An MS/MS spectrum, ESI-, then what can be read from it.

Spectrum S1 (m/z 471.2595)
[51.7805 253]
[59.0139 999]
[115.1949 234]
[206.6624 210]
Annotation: Ion formula probably C24H39O9-. Another ion of the same compound would help confirm this. The spectrum may be mixed. RT = 9.8 min CE 30.
Peaks: 59.0139 C2H3O2-

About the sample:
Organism or sample type: Caenorhabditis elegans
MS platform: Thermo Orbitrap ID-X Tribrid
Material: whole worms (day 1 adults)
Medium: NGM plates with OP50, 51 mM NaCl
Genotype: wild type
Time: day 1 adult
Method: negative mode lipidomics, C18
Sample: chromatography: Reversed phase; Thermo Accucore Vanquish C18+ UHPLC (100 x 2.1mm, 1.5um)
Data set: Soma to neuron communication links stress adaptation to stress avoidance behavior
